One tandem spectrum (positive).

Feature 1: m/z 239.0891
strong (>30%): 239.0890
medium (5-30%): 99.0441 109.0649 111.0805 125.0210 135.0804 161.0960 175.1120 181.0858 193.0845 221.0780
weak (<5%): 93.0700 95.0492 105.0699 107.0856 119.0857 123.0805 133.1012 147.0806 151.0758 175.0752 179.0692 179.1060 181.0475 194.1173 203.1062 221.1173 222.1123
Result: Likely formula C10H16O5 ([M+Na]+, ion C10H16NaO5+). (p = 0.77). Observed at 3.0 min.
Peak assignments: m/z 239.0890 C10H16NaO5+ (precursor); m/z 221.0780 C10H14NaO4+; m/z 193.0845 C9H14NaO3+; m/z 181.0858 C10H13O3+; m/z 181.0475 C7H10NaO4+; m/z 151.0758 C9H11O2+; m/z 147.0806 C10H11O+; m/z 125.0210 C4H6NaO3+; m/z 119.0857 C9H11+; m/z 111.0805 C7H11O+; m/z 109.0649 C7H9O+; m/z 107.0856 C8H11+; m/z 105.0699 C8H9+; m/z 99.0441 C5H7O2+; m/z 95.0492 C6H7O+; m/z 93.0700 C7H9+

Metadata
Source given for the study: environmental samples
Instrument: Q Exactive
Preparation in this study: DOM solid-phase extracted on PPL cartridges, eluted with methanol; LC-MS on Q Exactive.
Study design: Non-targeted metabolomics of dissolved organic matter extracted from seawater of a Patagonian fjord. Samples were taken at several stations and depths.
Sample metadata: extract: PPL solid-phase extraction, methanol; setting: water depth 900 m; material: seawater dissolved organic matter (PPL extract)
Dataset: DOM - Patagonia Fjord
